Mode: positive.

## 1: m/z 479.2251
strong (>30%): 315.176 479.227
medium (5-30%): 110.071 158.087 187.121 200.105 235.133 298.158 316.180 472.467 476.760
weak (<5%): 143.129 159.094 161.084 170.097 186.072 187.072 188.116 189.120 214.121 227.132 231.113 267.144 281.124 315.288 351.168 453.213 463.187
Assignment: Ion formula probably C20H40KO10+. Another ion of the same compound would help confirm this. RT 135 s.

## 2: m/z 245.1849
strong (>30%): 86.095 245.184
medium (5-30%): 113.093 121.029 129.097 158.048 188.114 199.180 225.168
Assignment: Ion C12H25N2O3+, likely [M+H]+ of C12H24N2O3; structure open. Likely class: Carboxylic acids and derivatives. RT 123 s.
Fragment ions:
86.095 = C5H12N+
121.029 = C7H5O2+
199.180 = C11H23N2O+ (CH2O2 lost)
245.184 = precursor
Candidates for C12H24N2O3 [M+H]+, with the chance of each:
Leucylleucine, CC(C)CC(N)C(=O)NC(CC(C)C)C(=O)O 0.34
H-Leu-Ile-OH, CCC(C)C(NC(=O)C(N)CC(C)C)C(=O)O 0.04
none of these 0.62

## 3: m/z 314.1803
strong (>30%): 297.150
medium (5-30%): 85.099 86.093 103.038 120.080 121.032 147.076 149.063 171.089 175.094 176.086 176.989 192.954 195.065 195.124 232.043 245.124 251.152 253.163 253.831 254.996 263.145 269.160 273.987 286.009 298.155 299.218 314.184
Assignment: Ion formula C12H28NO8+; adduct and structure open. This scan alone may not settle the call. Much of the strong signal is not assigned to this ion. RT 128 s.

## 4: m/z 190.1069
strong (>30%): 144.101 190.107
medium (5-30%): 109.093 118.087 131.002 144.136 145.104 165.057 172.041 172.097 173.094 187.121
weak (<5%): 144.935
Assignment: Ion formula C8H16NO4+; adduct and structure open. Likely class: Carboxylic acids and derivatives. This scan alone may not settle the call. RT 126 s.
Fragment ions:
118.087 = C5H12NO2+ (C3H4O2 lost)
144.101 = C7H14NO2+ (CH2O2 lost)
172.097 = C8H14NO3+ (H2O lost)
190.107 = precursor

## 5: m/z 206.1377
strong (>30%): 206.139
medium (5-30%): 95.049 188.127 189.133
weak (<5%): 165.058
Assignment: Ion C9H20NO4+, likely [M+H]+ of C9H19NO4; structure open. RT 137 s.
Fragment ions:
95.049 = C6H7O+
188.127 = C9H18NO3+ (H2O lost)
206.139 = precursor
Candidates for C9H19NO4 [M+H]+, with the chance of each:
Dexpanthenol, CC(C)(CO)C(O)C(=O)NCCCO 0.42
none of these 0.58

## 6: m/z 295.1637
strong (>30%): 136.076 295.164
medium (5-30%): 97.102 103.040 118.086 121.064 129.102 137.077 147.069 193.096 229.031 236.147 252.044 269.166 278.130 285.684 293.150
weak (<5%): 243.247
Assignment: Tentatively H-Tyr-Leu-OH, CC(C)CC(NC(=O)C(N)Cc1ccc(O)cc1)C(=O)O or a related isomer (C15H22N2O4, [M+H]+). Likely class: Carboxylic acids and derivatives. RT 132 s.
Fragment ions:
97.102 = C7H13+
103.040 = C4H7O3+
118.086 = C5H12NO2+
121.064 = C8H9O+
129.102 = C6H13N2O+
136.076 = C8H10NO+
193.096 = C10H13N2O2+
295.164 = precursor
Candidates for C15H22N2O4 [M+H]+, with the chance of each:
H-Tyr-Leu-OH, CC(C)CC(NC(=O)C(N)Cc1ccc(O)cc1)C(=O)O 0.14
none of these 0.86

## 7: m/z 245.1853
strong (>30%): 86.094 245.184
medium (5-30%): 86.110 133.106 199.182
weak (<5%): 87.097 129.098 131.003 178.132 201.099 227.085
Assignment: Ion formula C12H25N2O3+; adduct and structure open. This scan alone may not settle the call. RT 126 s.

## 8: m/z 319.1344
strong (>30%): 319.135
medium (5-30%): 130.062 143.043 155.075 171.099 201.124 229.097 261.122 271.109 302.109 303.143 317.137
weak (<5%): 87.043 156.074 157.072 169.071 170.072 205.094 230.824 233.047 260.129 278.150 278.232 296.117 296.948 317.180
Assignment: Ion formula C12H24NaO8+; adduct and structure open. Another ion of the same compound would help confirm this. RT 128 s.

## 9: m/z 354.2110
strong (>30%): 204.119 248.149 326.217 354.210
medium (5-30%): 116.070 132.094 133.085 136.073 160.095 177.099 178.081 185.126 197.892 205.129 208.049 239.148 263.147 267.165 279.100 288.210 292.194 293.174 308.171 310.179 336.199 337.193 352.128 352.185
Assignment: Ion C15H32NO8+, likely [M+H]+ of C15H31NO8; structure open. This scan alone may not settle the call. RT 135 s.
Fragment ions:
116.070 = C5H10NO2+
133.085 = C6H13O3+
160.095 = C7H14NO3+
239.148 = C10H23O6+
248.149 = C11H22NO5+
263.147 = C12H23O6+ (C3H9NO2 lost)
308.171 = C13H26NO7+ (C2H6O lost)
326.217 = C14H32NO7+ (CO lost)
336.199 = C15H30NO7+ (H2O lost)
354.210 = precursor

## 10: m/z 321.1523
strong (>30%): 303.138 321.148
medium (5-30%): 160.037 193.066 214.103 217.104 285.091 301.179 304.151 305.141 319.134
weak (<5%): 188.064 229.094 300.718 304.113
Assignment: Formula candidates: C18H25O3S+ (score 0.32, explains 68%). RT 121 s.

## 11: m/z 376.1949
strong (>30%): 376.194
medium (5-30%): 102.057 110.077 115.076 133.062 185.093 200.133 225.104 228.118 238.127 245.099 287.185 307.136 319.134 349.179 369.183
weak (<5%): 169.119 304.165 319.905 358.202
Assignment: Ion C15H31NNaO8+, likely [M+Na]+ of C15H31NO8; structure open. Another ion of the same compound would help confirm this. RT 132 s.
Fragment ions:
115.076 = C6H11O2+
169.119 = C8H18NaO2+
228.118 = C9H19NNaO4+
238.127 = C9H20NO6+
245.099 = C9H18NaO6+
319.134 = C12H24NaO8+ (C3H7N lost)
349.179 = C14H30NaO8+ (HCN lost)
376.194 = precursor

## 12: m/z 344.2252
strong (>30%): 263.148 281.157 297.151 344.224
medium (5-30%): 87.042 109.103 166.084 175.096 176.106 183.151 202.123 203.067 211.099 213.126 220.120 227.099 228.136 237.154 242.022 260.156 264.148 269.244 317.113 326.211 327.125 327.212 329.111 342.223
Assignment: Ion formula probably C14H34NO8+. This scan alone may not settle the call. RT 121 s.

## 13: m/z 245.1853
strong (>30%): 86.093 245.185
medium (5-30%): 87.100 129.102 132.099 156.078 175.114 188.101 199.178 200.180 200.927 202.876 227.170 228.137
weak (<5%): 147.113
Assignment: Ion C12H25N2O3+, likely [M+H]+ of C12H24N2O3; structure open. RT 125 s.

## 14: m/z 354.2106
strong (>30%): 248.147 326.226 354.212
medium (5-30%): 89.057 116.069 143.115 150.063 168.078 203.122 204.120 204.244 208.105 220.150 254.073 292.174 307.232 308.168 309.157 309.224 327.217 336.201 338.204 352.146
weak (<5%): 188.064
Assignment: Ion formula C15H32NO8+; adduct and structure open. This scan alone may not settle the call. RT 136 s.

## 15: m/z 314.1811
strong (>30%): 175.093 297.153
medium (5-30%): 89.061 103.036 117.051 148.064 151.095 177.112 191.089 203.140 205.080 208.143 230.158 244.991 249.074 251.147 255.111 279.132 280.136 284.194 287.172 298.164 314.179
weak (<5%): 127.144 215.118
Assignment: Ion C12H28NO8+, likely [M+NH4]+ of C12H24O8; structure open. This scan alone may not settle the call. RT 132 s.
Fragment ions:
89.061 = C4H9O2+
151.095 = C6H15O4+
177.112 = C8H17O4+
251.147 = C11H23O6+ (CH5NO2 lost)
280.136 = C11H22NO7+ (CH6O lost)
297.153 = C12H25O8+ (NH3 lost)
314.179 = precursor

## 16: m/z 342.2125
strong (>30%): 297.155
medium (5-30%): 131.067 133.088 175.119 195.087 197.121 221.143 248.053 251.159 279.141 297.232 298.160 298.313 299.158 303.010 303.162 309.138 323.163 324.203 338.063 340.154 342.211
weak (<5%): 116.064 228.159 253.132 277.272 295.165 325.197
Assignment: Neutral losses: C2H7N to 297.155. Formula candidates: C14H32NO8+ (score 0.51, explains 55%). Top candidate: [M+H]+ of C14H31NO8. Under C14H32NO8+: peaks explained: 324.203 C14H30NO7+, 297.155 C12H25O8+, 279.141 C12H23O7+, 228.159 C12H22NO3+, 195.087 C7H15O6+. RT 130 s.

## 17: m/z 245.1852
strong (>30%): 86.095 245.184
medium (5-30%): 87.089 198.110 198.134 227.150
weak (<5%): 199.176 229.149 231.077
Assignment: Ion formula probably C12H25N2O3+. Likely class: Carboxylic acids and derivatives. RT 136 s.
Fragment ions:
86.095 = C5H12N+
245.184 = precursor
Candidates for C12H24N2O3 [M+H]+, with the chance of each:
Leucylleucine, CC(C)CC(N)C(=O)NC(CC(C)C)C(=O)O 0.34
H-Leu-Ile-OH, CCC(C)C(NC(=O)C(N)CC(C)C)C(=O)O 0.03
none of these 0.63

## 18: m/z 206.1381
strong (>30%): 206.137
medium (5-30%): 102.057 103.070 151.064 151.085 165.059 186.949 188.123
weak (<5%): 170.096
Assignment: Ion formula probably C9H20NO4+. This scan alone may not settle the call. RT 134 s.

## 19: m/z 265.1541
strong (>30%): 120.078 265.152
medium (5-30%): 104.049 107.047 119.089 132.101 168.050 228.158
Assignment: Ion C14H21N2O3+, likely [M+H]+ of C14H20N2O3; structure open. This scan alone may not settle the call. RT 121 s.
Fragment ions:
104.049 = C7H6N+
107.047 = C7H7O+
132.101 = C6H14NO2+
265.152 = precursor
Candidates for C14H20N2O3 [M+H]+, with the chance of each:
Phenylalanylvaline, CC(C)C(NC(=O)C(N)Cc1ccccc1)C(=O)O 0.16
none of these 0.84

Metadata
Species: Homo sapiens
Mass spectrometer: maXis
Preparation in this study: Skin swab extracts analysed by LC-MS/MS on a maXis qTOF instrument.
This injection: material: skin swab extract
Study: skin swabs
MassIVE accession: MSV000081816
